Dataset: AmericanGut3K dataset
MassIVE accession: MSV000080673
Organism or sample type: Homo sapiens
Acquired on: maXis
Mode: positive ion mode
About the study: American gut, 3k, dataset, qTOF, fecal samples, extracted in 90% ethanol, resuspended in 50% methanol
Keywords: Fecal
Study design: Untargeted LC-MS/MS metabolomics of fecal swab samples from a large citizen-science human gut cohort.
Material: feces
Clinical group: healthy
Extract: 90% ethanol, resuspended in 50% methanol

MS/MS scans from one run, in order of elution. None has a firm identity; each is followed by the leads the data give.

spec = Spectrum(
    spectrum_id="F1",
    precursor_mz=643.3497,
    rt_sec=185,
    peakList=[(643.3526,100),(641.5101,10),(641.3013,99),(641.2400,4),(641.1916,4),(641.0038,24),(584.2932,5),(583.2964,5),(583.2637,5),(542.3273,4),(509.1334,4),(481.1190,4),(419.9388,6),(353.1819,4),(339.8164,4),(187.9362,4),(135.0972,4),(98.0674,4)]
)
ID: Tentative composition C27H56NaO15+. This ion alone may not settle the call.

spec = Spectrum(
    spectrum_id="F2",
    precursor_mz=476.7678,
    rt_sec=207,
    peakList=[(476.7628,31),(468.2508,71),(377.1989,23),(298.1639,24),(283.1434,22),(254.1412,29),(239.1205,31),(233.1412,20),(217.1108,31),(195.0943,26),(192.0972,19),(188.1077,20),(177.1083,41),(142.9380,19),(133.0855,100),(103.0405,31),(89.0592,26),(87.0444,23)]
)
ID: Small ions: 89.0592 C4H9O2+, 87.0444 C4H7O2+. Possible markers: 89.0592 (polyethylene glycol unit).

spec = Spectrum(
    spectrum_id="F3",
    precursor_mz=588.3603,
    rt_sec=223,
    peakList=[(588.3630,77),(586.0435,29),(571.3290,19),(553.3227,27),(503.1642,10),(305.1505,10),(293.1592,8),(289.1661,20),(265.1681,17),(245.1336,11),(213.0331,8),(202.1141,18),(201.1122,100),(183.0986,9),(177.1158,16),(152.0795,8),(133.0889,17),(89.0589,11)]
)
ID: Mass differences fit H2O + NH3 to 553.3227. Small ions: 89.0589 C4H9O2+.

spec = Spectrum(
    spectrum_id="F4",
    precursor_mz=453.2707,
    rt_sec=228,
    peakList=[(435.2550,26),(415.2711,8),(391.2289,10),(340.2298,7),(300.0135,6),(298.0718,6),(259.1518,8,"C13H23O5+ loss of C8H18O5"),(216.1314,7),(215.1263,100,"C11H19O4+"),(210.1004,6),(190.1239,9),(177.1170,11),(166.0870,11),(156.1064,6),(144.0792,7),(133.0852,10,"C6H13O3+"),(89.0578,26),(89.0433,7)]
)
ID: Tentative composition C21H41O10+. A better scan would help confirm this. Estimated probability 0.72.
Possible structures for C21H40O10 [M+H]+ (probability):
- O=C(O)CCCCCCCC(=O)OCCOCCOCCOCCOCCOCCO (in silico): 13%
- something else: 87%

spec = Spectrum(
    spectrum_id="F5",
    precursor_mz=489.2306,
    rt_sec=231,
    peakList=[(489.2308,100,"C19H33N6O9+ (precursor)"),(243.1470,6),(235.7950,12),(221.1379,17),(199.1250,13),(188.1048,8),(177.1135,37,"C9H13N4+"),(164.1070,11,"C10H14NO+"),(155.0989,31),(146.0655,6),(133.0844,53),(124.0780,7),(117.0895,10),(103.0389,7,"C4H7O3+"),(102.0663,17,"C3H8N3O+"),(89.0597,57,"C4H9O2+"),(87.0446,8,"C4H7O2+"),(80.0522,6)]
)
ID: Tentative composition C19H33N6O9+. The call may need more than this one scan. Estimated probability 0.62.
Possible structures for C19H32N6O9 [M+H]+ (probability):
- CCC(C)C(NC(=O)C(CC(N)=O)NC(=O)C(CCC(=O)O)NC(=O)C(N)CC(N)=O)C(=O)O: 6%
- CC(C)CC(NC(=O)C(CC(N)=O)NC(=O)C(CCC(=O)O)NC(=O)C(N)CC(N)=O)C(=O)O (in silico): 4%
- something else: 90%

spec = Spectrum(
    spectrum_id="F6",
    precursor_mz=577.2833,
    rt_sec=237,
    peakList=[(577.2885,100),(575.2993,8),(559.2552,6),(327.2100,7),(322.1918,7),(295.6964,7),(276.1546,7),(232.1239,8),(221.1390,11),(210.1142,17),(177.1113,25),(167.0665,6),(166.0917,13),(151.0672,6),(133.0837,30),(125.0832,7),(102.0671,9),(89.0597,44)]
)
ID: Small ions: 89.0597 C4H9O2+. Possible markers: 89.0597 (polyethylene glycol unit).

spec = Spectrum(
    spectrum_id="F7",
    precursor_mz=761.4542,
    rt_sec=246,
    peakList=[(761.4554,16,"C35H69O17+ (precursor)"),(758.4327,6),(745.4503,5),(744.4457,7),(743.4419,18,"C35H67O16+ loss of H2O"),(699.3982,4),(523.3057,4),(467.3336,4),(347.2108,5),(303.1790,18,"C15H27O6+"),(259.1542,15,"C13H23O5+"),(241.1409,6),(216.1331,13),(215.1285,100,"C11H19O4+"),(186.1264,4),(177.1165,7),(133.0871,9),(89.0588,13,"C4H9O2+")]
)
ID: Ion C35H69O17+, likely [M+H]+ of C35H68O17; structure open. A better scan would help confirm this. Estimated probability 0.83.
Possible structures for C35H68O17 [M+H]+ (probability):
- O=C(O)CCCCCCCC(=O)OCCOCCOCCOCCOCCOCCOCCOCCOCCOCCOCCOCCOCCO (in silico): 15%
- something else: 85%

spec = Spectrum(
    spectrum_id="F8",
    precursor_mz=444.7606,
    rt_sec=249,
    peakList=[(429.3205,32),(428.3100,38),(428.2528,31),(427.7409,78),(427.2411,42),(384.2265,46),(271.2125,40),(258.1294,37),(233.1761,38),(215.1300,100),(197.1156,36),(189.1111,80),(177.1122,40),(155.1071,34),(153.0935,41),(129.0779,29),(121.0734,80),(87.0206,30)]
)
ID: Small ions: 155.1071 C9H15O2+.

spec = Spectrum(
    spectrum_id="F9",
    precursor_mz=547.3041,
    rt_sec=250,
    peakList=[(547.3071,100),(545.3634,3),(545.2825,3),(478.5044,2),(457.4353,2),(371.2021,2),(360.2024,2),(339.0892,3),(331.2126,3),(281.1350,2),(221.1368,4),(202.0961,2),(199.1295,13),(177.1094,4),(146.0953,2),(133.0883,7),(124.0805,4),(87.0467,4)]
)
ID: Tentative composition C26H47N2O8S+. This ion alone may not settle the call.

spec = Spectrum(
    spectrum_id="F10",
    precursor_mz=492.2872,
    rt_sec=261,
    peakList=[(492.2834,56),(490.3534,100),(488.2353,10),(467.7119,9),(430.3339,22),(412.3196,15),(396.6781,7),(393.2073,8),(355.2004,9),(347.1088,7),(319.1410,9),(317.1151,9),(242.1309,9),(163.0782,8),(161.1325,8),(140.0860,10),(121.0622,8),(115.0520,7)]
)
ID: Mass differences fit HPO3 to 412.3196. Small ions: 161.1325 C12H17+.

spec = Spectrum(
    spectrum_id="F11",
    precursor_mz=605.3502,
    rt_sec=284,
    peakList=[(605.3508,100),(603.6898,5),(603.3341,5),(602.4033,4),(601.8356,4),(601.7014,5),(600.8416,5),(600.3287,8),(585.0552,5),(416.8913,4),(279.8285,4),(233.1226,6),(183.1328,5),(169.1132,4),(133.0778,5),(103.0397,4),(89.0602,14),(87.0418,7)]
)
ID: Small ions: 103.0397 C4H7O3+, 89.0602 C4H9O2+. Possible markers: 89.0602 (polyethylene glycol unit).

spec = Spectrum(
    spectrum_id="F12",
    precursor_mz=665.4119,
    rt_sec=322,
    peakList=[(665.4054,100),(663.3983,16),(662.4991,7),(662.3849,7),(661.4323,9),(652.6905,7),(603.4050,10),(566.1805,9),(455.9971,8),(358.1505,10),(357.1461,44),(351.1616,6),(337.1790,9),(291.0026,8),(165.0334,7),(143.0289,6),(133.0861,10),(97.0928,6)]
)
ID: Small ions: 133.0861 C6H13O3+. Possible markers: 133.0861 (polyethylene glycol unit).

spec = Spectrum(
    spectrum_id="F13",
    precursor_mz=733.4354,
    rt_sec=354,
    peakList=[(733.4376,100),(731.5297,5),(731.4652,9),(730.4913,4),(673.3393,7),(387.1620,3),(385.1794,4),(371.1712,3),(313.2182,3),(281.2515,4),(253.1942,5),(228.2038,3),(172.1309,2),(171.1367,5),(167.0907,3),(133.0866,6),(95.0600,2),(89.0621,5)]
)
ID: Small ions: 133.0866 C6H13O3+, 95.0600 C5H7N2+. Possible markers: 133.0866 (polyethylene glycol unit).

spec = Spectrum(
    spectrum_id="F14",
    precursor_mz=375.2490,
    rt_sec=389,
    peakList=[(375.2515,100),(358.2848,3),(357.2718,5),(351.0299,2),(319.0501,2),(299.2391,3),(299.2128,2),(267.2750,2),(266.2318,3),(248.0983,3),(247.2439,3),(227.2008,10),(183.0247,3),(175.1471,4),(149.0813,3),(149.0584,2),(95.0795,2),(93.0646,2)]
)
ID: Tentative composition C21H36NaO4+. A better scan would help confirm this.

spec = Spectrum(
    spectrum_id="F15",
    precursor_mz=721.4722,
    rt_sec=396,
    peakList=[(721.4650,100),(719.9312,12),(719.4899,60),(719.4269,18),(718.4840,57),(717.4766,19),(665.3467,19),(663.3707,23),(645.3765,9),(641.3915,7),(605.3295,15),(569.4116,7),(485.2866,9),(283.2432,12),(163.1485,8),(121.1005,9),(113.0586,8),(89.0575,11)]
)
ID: Small ions: 163.1485 C12H19+, 121.1005 C9H13+.
